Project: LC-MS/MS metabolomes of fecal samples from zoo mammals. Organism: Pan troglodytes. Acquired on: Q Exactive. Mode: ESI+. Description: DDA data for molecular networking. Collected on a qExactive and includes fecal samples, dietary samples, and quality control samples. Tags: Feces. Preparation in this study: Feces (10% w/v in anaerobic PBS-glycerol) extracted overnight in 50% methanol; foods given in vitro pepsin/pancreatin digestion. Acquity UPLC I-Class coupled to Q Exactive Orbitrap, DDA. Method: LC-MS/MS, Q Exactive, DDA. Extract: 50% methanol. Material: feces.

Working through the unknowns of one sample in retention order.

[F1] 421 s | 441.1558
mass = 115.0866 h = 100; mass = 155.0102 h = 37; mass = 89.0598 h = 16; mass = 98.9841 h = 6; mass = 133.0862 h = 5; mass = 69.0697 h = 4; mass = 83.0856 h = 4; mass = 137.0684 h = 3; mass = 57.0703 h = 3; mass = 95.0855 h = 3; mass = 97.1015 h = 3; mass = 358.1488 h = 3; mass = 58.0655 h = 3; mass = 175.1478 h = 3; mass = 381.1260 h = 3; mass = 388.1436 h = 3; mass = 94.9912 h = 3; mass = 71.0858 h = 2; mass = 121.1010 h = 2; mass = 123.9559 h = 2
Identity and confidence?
Small ions: 133.0862 C6H13O3+, 115.0866 C5H11N2O+, 89.0598 C4H9O2+. Possible markers: 89.0598 (polyethylene glycol unit). Tentative formulas, best first: C24H26ClN2O4+ 0.34.

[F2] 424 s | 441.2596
mass = 155.0103 h = 100 assignment = C3H8O5P+; mass = 98.9841 h = 29 assignment = H4O4P+; mass = 173.0209 h = 10 assignment = C3H10O6P+; mass = 83.0854 h = 8 assignment = C6H11+; mass = 97.1011 h = 7 assignment = C7H13+; mass = 57.0702 h = 7 assignment = C4H9+; mass = 69.0699 h = 6 assignment = C5H9+; mass = 71.0857 h = 5 assignment = C5H11+; mass = 229.0471 h = 5 assignment = C6H14O7P+; mass = 89.0596 h = 4 assignment = C4H9O2+; mass = 115.0868 h = 4; mass = 57.0339 h = 4; mass = 85.1012 h = 3; mass = 95.0854 h = 3; mass = 111.1167 h = 3; mass = 55.0546 h = 2; mass = 81.0699 h = 2; mass = 133.0859 h = 1; mass = 75.0440 h = 1; mass = 67.0545 h = 1; mass = 87.0441 h = 1
What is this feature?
A weak lead: LPG O-14:1, C20H41O8P, [M+H]+. (p = 0.64)

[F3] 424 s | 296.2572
mass = 153.1274 h = 100 assignment = C10H17O+; mass = 201.0719 h = 56; mass = 135.1168 h = 46 assignment = C10H15+; mass = 215.0112 h = 46; mass = 279.2313 h = 43 assignment = C18H31O2+ (NH3 lost); mass = 95.0855 h = 41 assignment = C7H11+; mass = 69.0700 h = 39 assignment = C5H9+; mass = 81.0699 h = 37 assignment = C6H9+; mass = 113.0708 h = 35; mass = 121.1012 h = 34 assignment = C9H13+; mass = 109.1012 h = 30 assignment = C8H13+; mass = 67.0543 h = 27 assignment = C5H7+; mass = 171.0215 h = 27; mass = 93.0700 h = 25 assignment = C7H9+; mass = 261.2211 h = 25 assignment = C18H29O+ (H2O + NH3 lost); mass = 83.0854 h = 25 assignment = C6H11+; mass = 107.0856 h = 23 assignment = C8H11+; mass = 228.0198 h = 17; mass = 233.0210 h = 17; mass = 233.2267 h = 15 assignment = C17H29+ (CH5NO2 lost); mass = 187.0173 h = 15; mass = 137.1328 h = 14 assignment = C10H17+; mass = 123.1166 h = 12 assignment = C9H15+; mass = 149.1323 h = 12 assignment = C11H17+; mass = 57.0703 h = 11 assignment = C4H9+; mass = 170.0246 h = 10; mass = 243.2104 h = 10 assignment = C18H27+ (2 H2O + NH3 lost); mass = 214.0151 h = 10; mass = 135.0806 h = 10 assignment = C9H11O+; mass = 232.0255 h = 10; mass = 97.1012 h = 9 assignment = C7H13+; mass = 232.9842 h = 9; mass = 79.0543 h = 9 assignment = C6H7+; mass = 189.0318 h = 9; mass = 170.1176 h = 9 assignment = C9H16NO2+; mass = 251.2363 h = 9 assignment = C17H31O+ (CH3NO lost)
What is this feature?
Composition C18H34NO2+; not identified further. A better scan would help confirm this. (p = 0.97)
